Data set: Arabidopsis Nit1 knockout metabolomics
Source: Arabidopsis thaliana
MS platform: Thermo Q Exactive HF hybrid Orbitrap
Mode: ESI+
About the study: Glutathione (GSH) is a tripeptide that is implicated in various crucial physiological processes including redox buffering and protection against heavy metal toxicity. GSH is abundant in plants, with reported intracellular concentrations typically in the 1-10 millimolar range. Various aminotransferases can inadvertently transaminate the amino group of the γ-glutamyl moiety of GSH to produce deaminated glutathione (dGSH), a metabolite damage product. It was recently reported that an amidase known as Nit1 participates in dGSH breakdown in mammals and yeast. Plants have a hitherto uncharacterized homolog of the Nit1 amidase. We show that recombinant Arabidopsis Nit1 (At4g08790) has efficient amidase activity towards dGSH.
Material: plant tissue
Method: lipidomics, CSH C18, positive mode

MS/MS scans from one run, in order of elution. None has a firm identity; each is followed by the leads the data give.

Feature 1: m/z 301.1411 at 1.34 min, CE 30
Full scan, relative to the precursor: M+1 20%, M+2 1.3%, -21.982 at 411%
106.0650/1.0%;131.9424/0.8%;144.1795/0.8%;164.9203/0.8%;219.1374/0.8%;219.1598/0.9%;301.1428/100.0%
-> Composition C16H22NaO4+; not identified further. This ion alone may not settle the call.

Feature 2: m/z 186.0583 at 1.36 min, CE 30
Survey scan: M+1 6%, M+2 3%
93.0575/1.1% "C6H7N+•";106.0653/6.2% "C7H8N+";168.0477/2.1% "C8H10NOS+";186.0583/100.0% "C8H12NO2S+ precursor"
-> Best ion formula, uncertain: C8H12NO2S+. This spectrum alone may not be enough to confirm it.

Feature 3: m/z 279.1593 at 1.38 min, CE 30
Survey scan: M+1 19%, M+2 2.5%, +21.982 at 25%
149.0235/100.0% "C8H5O3+"
-> [M+H]+ of C16H22O4; a weak lead is Dibutyl phthalate, CCCCOC(=O)c1ccccc1C(=O)OCCCC or something close to it.
Candidates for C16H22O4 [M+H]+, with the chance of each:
- Dibutyl phthalate, CCCCOC(=O)c1ccccc1C(=O)OCCCC, p=0.41
- Diisobutyl phthalate, CC(C)COC(=O)c1ccccc1C(=O)OCC(C)C, p=0.05
- Octyl hydrogen phthalate, CCCCCCCCOC(=O)c1ccccc1C(=O)O, p=0.05
- other, p=0.49

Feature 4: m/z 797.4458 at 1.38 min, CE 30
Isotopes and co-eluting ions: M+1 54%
81.0700/0.7% "C6H9+";109.0650/1.4% "C7H9O+";243.0866/0.5% "C11H15O6+";287.1626/1.4% "C16H24NaO3+";315.1931/1.7% "C18H28NaO3+";505.2407/11.7% "C25H38NaO9+";533.2734/7.5% "C27H42NaO9+";797.4455/100.0% "C43H66NaO12+ precursor"
-> C43H66NaO12+; most likely C43H66O12 as [M+Na]+. No structure assigned.
Candidates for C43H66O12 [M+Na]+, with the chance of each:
- arabidopside A, CCC=CCC1C(=O)C=CC1CCCCCCCC(=O)OCC(COC1OC(CO)C(O)C(O)C1O)OC(=O)CCCCCC1C=CC(=O)C1CC=CCC, p=0.43
- CCC=CCC1C(=O)C=CC1CCCCCCCC(=O)OC(COC(=O)CCCCCC1C=CC(=O)C1CC=CCC)COC1OC(CO)C(O)C(O)C1O (in silico), p=0.06
- other, p=0.51

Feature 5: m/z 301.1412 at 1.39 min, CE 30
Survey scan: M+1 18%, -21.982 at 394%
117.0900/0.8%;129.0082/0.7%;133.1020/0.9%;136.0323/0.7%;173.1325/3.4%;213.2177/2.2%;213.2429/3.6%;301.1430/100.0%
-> Composition C16H22NaO4+; not identified further. This ion alone may not settle the call.

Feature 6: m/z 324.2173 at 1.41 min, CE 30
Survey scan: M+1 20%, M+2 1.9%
149.0235/100.0% "C8H5O3+";205.0862/12.3%;213.9651/18.6%
-> Best ion formula, uncertain: C18H30NO4+. Class: Benzene and substituted derivatives.

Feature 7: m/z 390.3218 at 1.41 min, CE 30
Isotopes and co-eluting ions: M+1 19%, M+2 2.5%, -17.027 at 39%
71.0857/7.1% "C5H11+";81.0700/11.2% "C6H9+";83.0857/8.2% "C6H11+";95.0857/13.5% "C7H11+";97.1015/8.5% "C7H13+";109.1016/6.9% "C8H13+";155.1435/18.5% "C10H19O+";245.2281/6.1%;263.2379/7.7% "C18H31O+";281.2481/8.7% "C18H33O2+";299.2586/15.1% "C18H35O3+";355.2842/100.0% "C21H39O4+"
-> Probably MG 18:1;O, C21H40O5, as [M+NH4]+.

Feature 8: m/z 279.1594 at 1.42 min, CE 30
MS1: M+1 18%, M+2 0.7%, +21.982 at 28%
149.0235/100.0% "C8H5O3+"
-> [M+H]+ of C16H22O4; a weak lead is Dibutyl phthalate, CCCCOC(=O)c1ccccc1C(=O)OCCCC or something close to it.
Candidates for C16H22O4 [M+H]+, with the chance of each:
- Dibutyl phthalate, CCCCOC(=O)c1ccccc1C(=O)OCCCC, p=0.47
- Diisobutyl phthalate, CC(C)COC(=O)c1ccccc1C(=O)OCC(C)C, p=0.06
- Octyl hydrogen phthalate, CCCCCCCCOC(=O)c1ccccc1C(=O)O, p=0.04
- Butyl isobutyl phthalate, CCCCOC(=O)c1ccccc1C(=O)OCC(C)C, p=0.03
- other, p=0.40
